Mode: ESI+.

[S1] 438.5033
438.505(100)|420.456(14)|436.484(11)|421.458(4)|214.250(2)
Best ion formula, uncertain: C30H64N+. A better scan would help confirm this. tR 9.0 min.

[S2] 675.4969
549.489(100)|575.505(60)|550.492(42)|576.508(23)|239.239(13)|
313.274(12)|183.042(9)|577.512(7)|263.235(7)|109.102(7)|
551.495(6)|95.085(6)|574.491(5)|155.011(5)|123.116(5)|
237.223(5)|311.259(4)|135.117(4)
Tentatively CCCCCCCCCC=CCCCCCCCC(=O)OC(COC(=O)CCCCCCCCCCCC)COP(=O)(O)OCC or a related isomer (C37H71O8P, [M+H]+). Class: Glycerophospholipids. tR 8.9 min.
Candidates for C37H71O8P [M+H]+, with the chance of each: CCCCCCC=CCCCCCCCC(=O)OC(COC(=O)CCCCCCCCCCCCCCC)COP(=O)(O)OCC, p=0.30; CCCCCCCCCC=CCCCCCCCC(=O)OC(COC(=O)CCCCCCCCCCCC)COP(=O)(O)OCC, p=0.05; something else, p=0.65
Assigned peaks: 95.085 C7H11+; 123.116 C9H15+; 155.011 C3H8O5P+; 237.223 C16H29O+; 263.235 C18H31O+; 311.259 C19H35O3+; 313.274 C19H37O3+; 549.489 C35H65O4+ (loss of C2H7O4P); 575.505 C37H67O4+ (loss of H5O4P)

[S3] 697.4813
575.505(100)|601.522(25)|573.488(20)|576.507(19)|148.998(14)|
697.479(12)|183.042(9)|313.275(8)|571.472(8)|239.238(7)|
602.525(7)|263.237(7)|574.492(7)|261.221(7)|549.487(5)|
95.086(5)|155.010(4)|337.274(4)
Likely formula C39H69O8P ([M+H]+, ion C39H70O8P+). A better scan would help confirm this. tR 8.9 min.
Assigned peaks: 95.086 C7H11+; 155.010 C3H8O5P+; 239.238 C16H31O+; 261.221 C18H29O+; 263.237 C18H31O+; 313.275 C19H37O3+; 337.274 C21H37O3+; 549.487 C35H65O4+ (loss of C4H5O4P); 571.472 C37H63O4+ (loss of C2H7O4P); 573.488 C37H65O4+ (loss of C2H5O4P); 575.505 C37H67O4+ (loss of C2H3O4P); 601.522 C39H69O4+ (loss of HO4P); 697.479 precursor

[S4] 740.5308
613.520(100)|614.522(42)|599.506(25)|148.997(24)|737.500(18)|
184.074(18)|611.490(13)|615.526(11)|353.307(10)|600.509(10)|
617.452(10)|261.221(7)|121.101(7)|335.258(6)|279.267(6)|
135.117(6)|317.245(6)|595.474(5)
Losses from the precursor: C5H7NO3 to 611.490. Small ions: 135.117 C10H15+, 121.101 C9H13+. tR 8.9 min.

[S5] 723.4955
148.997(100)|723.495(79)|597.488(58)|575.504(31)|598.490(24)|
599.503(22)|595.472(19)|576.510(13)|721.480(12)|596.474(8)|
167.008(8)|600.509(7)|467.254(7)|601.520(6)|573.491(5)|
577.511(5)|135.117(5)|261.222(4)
Tentatively CCCCCC=CCC=CCCCCCCCC(=O)OCC(COP(=O)(O)OCC)OC(=O)CCCCCCCCCCCCCCC or a related isomer (C39H73O8P, [M+Na]+). tR 9.0 min.
Candidates for C39H73O8P [M+Na]+, with the chance of each: 1-palmitoyl-2-linoleoyl-glycero-3-phosphoethanol, CCCCCC=CCC=CCCCCCCCC(=O)OC(COC(=O)CCCCCCCCCCCCCCC)COP(=O)(O)OCC, p=0.30; CCCCCC=CCC=CCCCCCCCC(=O)OCC(COP(=O)(O)OCC)OC(=O)CCCCCCCCCCCCCCC, p=0.20; CCCCCC=CCC=CCCCCCCCC(=O)OC(COC(=O)C(C)CCCCCCCCCCCCC)COP(=O)(O)OCC, p=0.04; something else, p=0.46
Assigned peaks: 135.117 C10H15+; 148.997 C2H7NaO4P+; 167.008 C2H9NaO5P+; 261.222 C18H29O+; 467.254 C23H41NaO6P+; 573.491 C37H65O4+ (loss of C2H8NaO4P); 599.503 C37H68NaO4+ (loss of C2H5O4P); 601.520 C37H70NaO4+ (loss of C2H3O4P); 723.495 precursor

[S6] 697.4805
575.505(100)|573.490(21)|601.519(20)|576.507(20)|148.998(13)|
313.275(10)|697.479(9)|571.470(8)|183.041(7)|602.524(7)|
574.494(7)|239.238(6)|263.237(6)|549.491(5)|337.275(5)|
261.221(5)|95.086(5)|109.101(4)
Likely formula C39H69O8P ([M+H]+, ion C39H70O8P+). A better scan would help confirm this. tR 9.0 min.
Assigned peaks: 95.086 C7H11+; 109.101 C8H13+; 239.238 C16H31O+; 261.221 C18H29O+; 263.237 C18H31O+; 313.275 C19H37O3+; 337.275 C21H37O3+; 571.470 C37H63O4+ (loss of C2H7O4P); 573.490 C37H65O4+ (loss of C2H5O4P); 575.505 C37H67O4+ (loss of C2H3O4P); 601.519 C39H69O4+ (loss of HO4P); 697.479 precursor

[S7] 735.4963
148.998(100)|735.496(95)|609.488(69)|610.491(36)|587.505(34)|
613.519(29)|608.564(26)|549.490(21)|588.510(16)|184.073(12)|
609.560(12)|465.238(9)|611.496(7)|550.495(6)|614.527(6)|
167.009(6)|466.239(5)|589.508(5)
Best ion formula, uncertain: C40H73NaO8P+. tR 8.9 min.
Candidates for C40H73O8P [M+Na]+, with the chance of each: CCC=CCC=CCC=CCCCCCCCC(=O)OC(COC(=O)CCCCCCCCCCCCCCCC)COP(=O)(O)OCC, p=0.20; CCC=CCC=CCC=CCCCCCCCCCC(=O)OC(COC(=O)CCCCCCCCCCCCCC)COP(=O)(O)OCC, p=0.05; CCCCCCC=CCC=CCCCCCCCC(=O)OC(COC(=O)CCCCCCCC=CCCCCCC)COP(=O)(O)OCC, p=0.04; CCCC=CCCCCCCCC(=O)OCC(COP(=O)(O)OCC)OC(=O)CCCCCCCCCCCC=CCC=CCCCCC, p=0.04; something else, p=0.67
Assigned peaks: 148.998 C2H7NaO4P+; 184.073 C9H12O4+•; 465.238 C23H39NaO6P+; 549.490 C35H65O4+ (loss of C5H8NaO4P); 587.505 C38H67O4+ (loss of C2H6NaO4P); 613.519 C38H70NaO4+ (loss of C2H3O4P); 735.496 precursor

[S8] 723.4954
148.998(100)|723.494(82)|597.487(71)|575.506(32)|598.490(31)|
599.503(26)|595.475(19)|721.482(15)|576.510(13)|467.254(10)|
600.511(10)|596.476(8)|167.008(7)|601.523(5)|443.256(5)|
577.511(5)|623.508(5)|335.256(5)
Tentatively CCCCCC=CCC=CCCCCCCCC(=O)OCC(COP(=O)(O)OCC)OC(=O)CCCCCCCCCCCCCCC or a related isomer (C39H73O8P, [M+Na]+). tR 9.0 min.
Candidates for C39H73O8P [M+Na]+, with the chance of each: 1-palmitoyl-2-linoleoyl-glycero-3-phosphoethanol, CCCCCC=CCC=CCCCCCCCC(=O)OC(COC(=O)CCCCCCCCCCCCCCC)COP(=O)(O)OCC, p=0.30; CCCCCC=CCC=CCCCCCCCC(=O)OCC(COP(=O)(O)OCC)OC(=O)CCCCCCCCCCCCCCC, p=0.20; CCCCCC=CCC=CCCCCCCCC(=O)OC(COC(=O)C(C)CCCCCCCCCCCCC)COP(=O)(O)OCC, p=0.04; something else, p=0.46
Assigned peaks: 148.998 C2H7NaO4P+; 167.008 C2H9NaO5P+; 467.254 C23H41NaO6P+; 575.506 C37H67O4+ (loss of C2H6NaO4P); 599.503 C37H68NaO4+ (loss of C2H5O4P); 723.494 precursor

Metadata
Source given for the study: food metagenome
Instrument: maXis
Sample metadata: material: food; extract: ethanol-water; method: C18 reverse phase, positive ESI, maXis Impact HD
Dataset: GFOP - Food - Plate1-26;28
Accession: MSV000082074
